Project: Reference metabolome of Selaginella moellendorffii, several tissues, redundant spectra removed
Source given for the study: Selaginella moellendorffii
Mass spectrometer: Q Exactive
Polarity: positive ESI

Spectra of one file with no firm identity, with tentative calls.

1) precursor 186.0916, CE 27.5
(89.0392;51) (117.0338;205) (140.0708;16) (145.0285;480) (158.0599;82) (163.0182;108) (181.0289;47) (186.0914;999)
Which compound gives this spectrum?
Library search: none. No formula scored well. Mass differences fit C2H4 to 158.0599. Low-mass fragments fit 158.0599 C10H8NO+, 89.0392 C7H5+.

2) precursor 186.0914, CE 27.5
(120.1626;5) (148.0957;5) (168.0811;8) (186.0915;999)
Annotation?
Ion C12H12NO+, likely [M+H]+ of C12H11NO; structure open.

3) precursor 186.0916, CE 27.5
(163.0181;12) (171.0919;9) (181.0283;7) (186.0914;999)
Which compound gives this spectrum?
Ion formula probably C12H12NO+.

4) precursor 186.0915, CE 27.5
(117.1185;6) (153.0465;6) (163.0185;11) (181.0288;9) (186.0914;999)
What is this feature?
Ion formula probably C12H12NO+.

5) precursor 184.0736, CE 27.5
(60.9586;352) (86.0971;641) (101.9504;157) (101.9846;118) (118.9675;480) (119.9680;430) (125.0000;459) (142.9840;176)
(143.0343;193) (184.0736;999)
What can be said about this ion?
Ion formula C5H15NO4P+; adduct and structure open.

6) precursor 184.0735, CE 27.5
(60.0817;130)(C3H10N+) (60.9586;246) (86.0971;641)(C5H12N+ loss of H3PO4) (101.9504;88) (101.9845;56) (118.9678;193) (119.9680;159) (125.0002;524)(C2H6O4P+ loss of C3H9N)
(143.0335;111) (184.0735;999)(C5H15NO4P+ (precursor))
Best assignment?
Tentatively Phosphocholine, C[N+](C)(C)CCOP(=O)([O-])O (C5H15NO4P, [M]+). The call may need more than this one scan.
Ranked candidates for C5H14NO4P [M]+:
Phosphocholine, C[N+](C)(C)CCOP(=O)([O-])O 0.59
other 0.41

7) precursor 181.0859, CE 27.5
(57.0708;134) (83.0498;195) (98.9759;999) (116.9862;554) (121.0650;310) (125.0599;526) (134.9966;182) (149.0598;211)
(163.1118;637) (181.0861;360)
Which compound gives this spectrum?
Ion formula C10H13O3+; adduct and structure open. Much of the strong signal is not assigned to this ion.

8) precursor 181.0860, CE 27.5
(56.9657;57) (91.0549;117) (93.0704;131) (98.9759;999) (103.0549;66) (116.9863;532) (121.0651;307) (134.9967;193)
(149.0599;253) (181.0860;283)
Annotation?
Ion formula C10H13O3+; adduct and structure open. Much of the strong signal is not assigned to this ion.
